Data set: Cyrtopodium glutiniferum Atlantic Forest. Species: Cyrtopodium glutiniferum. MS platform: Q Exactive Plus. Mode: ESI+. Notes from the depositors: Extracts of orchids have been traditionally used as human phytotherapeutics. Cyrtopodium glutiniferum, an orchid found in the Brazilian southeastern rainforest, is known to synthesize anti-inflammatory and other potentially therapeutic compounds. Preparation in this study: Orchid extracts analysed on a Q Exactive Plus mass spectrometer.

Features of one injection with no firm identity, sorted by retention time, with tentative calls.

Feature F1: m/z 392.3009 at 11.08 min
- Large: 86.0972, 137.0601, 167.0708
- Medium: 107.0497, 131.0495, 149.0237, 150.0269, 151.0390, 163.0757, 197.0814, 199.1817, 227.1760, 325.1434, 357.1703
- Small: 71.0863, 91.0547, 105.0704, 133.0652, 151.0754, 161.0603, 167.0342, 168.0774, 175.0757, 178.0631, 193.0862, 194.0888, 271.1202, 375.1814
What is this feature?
Formula candidates: C20H42NO6+, score 0.58. Under C20H42NO6+: fragment formulas: 197.0814 C10H13O4+, 193.0862 C11H13O3+, 175.0757 C11H11O2+, 167.0708 C9H11O3+, 163.0757 C10H11O2+, 151.0754 C9H11O2+, 151.0390 C8H7O3+, 137.0601 C8H9O2+, 133.0652 C9H9O+, 131.0495 C9H7O+, 107.0497 C7H7O+, 105.0704 C8H9+, 91.0547 C7H7+, 71.0863 C5H11+. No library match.

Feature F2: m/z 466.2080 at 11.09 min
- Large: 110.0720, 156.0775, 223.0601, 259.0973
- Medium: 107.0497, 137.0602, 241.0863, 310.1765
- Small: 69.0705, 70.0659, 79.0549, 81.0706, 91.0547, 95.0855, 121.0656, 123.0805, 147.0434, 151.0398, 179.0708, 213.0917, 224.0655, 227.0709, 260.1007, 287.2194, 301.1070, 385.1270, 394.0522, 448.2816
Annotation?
Small ions: 156.0775 C6H10N3O2+, 110.0720 C5H8N3+, 107.0497 C7H7O+, 91.0547 C7H7+, 70.0659 C4H8N+, 69.0705 C5H9+. Formula: undetermined. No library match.

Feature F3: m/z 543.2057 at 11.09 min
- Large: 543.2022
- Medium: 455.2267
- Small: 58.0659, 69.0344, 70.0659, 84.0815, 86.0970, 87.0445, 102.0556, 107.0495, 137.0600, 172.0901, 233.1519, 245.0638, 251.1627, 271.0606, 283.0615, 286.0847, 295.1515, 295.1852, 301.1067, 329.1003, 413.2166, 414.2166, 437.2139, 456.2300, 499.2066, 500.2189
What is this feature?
Small ions: 102.0556 C4H8NO2+, 86.0970 C5H12N+, 58.0659 C3H8N+. Formula: undetermined. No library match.

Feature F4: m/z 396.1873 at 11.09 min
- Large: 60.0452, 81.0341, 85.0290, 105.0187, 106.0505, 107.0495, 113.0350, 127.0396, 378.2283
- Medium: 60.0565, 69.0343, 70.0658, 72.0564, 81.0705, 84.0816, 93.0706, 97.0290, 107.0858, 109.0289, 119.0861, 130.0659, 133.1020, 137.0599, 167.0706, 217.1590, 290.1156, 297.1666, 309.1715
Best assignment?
Ion formula probably C16H30NO10+.
Annotated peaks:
- 217.1590 = C15H21O+ (loss of CH9NO9)
- 167.0706 = C9H11O3+
- 137.0599 = C8H9O2+
- 133.1020 = C10H13+
- 127.0396 = C6H7O3+
- 119.0861 = C9H11+
- 109.0289 = C6H5O2+
- 107.0858 = C8H11+
- 107.0495 = C7H7O+
- 105.0187 = C3H5O4+
- 97.0290 = C5H5O2+
- 93.0706 = C7H9+
- 85.0290 = C4H5O2+
- 81.0705 = C6H9+
- 81.0341 = C5H5O+
- 69.0343 = C4H5O+

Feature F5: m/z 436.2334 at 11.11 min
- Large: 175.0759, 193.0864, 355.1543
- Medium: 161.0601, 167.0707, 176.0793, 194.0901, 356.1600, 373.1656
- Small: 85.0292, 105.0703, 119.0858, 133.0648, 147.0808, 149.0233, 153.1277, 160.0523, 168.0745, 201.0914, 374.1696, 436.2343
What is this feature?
Ion C23H34NO7+, likely [M+NH4]+ of C23H30O7; structure open.
Annotated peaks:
- 436.2343 = C23H34NO7+ precursor
- 373.1656 = C21H25O6+ (loss of C2H9NO)
- 201.0914 = C13H13O2+
- 193.0864 = C11H13O3+
- 175.0759 = C11H11O2+
- 167.0707 = C9H11O3+
- 161.0601 = C10H9O2+
- 147.0808 = C10H11O+
- 133.0648 = C9H9O+
- 119.0858 = C9H11+
- 105.0703 = C8H9+

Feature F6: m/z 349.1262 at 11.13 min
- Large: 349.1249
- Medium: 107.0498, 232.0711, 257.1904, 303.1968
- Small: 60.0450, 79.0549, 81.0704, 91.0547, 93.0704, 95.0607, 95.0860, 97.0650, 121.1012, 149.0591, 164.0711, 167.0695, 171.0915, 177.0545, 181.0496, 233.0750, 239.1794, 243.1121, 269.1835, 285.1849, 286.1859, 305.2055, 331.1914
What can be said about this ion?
Small ions: 107.0498 C7H7O+, 97.0650 C6H9O+, 95.0860 C7H11+, 95.0607 C5H7N2+, 93.0704 C7H9+, 91.0547 C7H7+, 81.0704 C6H9+, 79.0549 C6H7+, 60.0450 C2H6NO+. Formula: undetermined. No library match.

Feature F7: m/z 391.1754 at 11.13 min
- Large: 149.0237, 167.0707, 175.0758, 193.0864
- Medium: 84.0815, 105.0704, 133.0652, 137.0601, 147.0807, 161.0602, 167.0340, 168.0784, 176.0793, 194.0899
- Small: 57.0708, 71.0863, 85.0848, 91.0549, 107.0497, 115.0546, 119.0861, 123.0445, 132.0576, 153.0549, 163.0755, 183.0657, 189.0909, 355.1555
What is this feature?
Small ions: 153.0549 C8H9O3+, 149.0237 C8H5O3+, 147.0807 C10H11O+, 123.0445 C7H7O2+, 119.0861 C9H11+, 115.0546 C9H7+, 107.0497 C7H7O+, 105.0704 C8H9+, 91.0549 C7H7+, 84.0815 C5H10N+, 71.0863 C5H11+. Formula: undetermined. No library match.

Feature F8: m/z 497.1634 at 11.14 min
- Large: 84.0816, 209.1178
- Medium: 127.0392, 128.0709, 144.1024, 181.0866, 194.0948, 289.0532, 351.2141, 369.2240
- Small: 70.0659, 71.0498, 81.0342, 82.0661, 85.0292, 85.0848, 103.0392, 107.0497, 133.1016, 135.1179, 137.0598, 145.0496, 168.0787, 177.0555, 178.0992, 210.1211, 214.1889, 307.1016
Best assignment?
Small ions: 144.1024 C7H14NO2+, 135.1179 C10H15+, 133.1016 C10H13+, 128.0709 C6H10NO2+, 127.0392 C6H7O3+, 107.0497 C7H7O+, 103.0392 C4H7O3+, 85.0292 C4H5O2+, 84.0816 C5H10N+, 81.0342 C5H5O+, 71.0498 C4H7O+, 70.0659 C4H8N+. Formula: undetermined. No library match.

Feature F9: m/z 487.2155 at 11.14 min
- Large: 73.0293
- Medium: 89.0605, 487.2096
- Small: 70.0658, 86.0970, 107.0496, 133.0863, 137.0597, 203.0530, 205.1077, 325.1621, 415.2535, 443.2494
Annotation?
Ion C21H36NaO11+, likely [M+Na]+ of C21H36O11; structure open. This scan alone may not settle the call.
Annotated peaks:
- 205.1077 = C9H17O5+
- 137.0597 = C8H9O2+
- 133.0863 = C6H13O3+
- 107.0496 = C7H7O+
- 89.0605 = C4H9O2+
- 73.0293 = C3H5O2+

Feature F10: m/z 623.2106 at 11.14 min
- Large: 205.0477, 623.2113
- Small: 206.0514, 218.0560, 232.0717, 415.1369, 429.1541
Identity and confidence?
Ion C31H36NaO12+, likely [M+Na]+ of C31H36O12; structure open.
Annotated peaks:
- 623.2113 = C31H36NaO12+ precursor
- 429.1541 = C21H26NaO8+ (loss of C10H10O4)
- 205.0477 = C9H10NaO4+

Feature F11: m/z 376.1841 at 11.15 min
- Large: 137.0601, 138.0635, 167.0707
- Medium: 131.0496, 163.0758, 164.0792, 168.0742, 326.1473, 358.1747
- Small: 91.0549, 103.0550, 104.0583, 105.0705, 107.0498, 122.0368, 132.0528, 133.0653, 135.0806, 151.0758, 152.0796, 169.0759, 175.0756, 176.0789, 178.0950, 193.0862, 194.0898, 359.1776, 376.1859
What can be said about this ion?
Precursor loses H2O to 358.1747. Small ions: 107.0498 C7H7O+, 105.0705 C8H9+, 103.0550 C8H7+. Formula: undetermined. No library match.

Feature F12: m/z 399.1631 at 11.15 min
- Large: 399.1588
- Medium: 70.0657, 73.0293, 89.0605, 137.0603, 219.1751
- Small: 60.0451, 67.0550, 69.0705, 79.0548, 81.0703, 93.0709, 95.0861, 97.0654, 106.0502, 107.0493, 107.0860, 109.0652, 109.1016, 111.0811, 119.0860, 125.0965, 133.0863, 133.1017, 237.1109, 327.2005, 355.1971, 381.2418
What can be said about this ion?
Precursor loses C6H10O5 to 237.1109. Small ions: 133.1017 C10H13+, 133.0863 C6H13O3+, 125.0965 C8H13O+, 119.0860 C9H11+, 111.0811 C7H11O+, 109.1016 C8H13+, 109.0652 C7H9O+, 107.0860 C8H11+, 107.0493 C7H7O+, 106.0502 C3H8NO3+, 97.0654 C6H9O+, 95.0861 C7H11+, 89.0605 C4H9O2+, 81.0703 C6H9+, 79.0548 C6H7+, 73.0293 C3H5O2+, 70.0657 C4H8N+, 69.0705 C5H9+, 67.0550 C5H7+, 60.0451 C2H6NO+. Formula: undetermined. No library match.

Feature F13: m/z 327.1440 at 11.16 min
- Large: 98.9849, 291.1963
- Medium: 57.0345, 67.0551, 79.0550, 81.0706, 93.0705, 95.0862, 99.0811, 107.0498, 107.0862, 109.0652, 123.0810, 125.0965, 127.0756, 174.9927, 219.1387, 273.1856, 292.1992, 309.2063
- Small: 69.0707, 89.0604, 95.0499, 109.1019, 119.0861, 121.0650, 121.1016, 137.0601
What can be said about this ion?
Ion formula probably C16H23O7+. This ion alone may not settle the call. Some main peaks are unassigned, so the spectrum may be mixed.

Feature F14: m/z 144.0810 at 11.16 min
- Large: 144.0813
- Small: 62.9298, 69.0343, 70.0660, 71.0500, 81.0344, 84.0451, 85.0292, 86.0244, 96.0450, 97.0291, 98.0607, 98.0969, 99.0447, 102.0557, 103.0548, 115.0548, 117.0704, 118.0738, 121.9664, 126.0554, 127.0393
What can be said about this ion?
Ion formula probably C10H10N+.

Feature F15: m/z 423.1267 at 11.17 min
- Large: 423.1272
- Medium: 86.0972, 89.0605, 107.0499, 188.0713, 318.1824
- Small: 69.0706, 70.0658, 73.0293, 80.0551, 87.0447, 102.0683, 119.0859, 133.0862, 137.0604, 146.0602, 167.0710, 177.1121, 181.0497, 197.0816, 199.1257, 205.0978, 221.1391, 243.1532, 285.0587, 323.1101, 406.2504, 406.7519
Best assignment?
Small ions: 137.0604 C8H9O2+, 133.0862 C6H13O3+, 107.0499 C7H7O+, 89.0605 C4H9O2+, 87.0447 C4H7O2+, 86.0972 C5H12N+, 69.0706 C5H9+. Formula: undetermined. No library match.
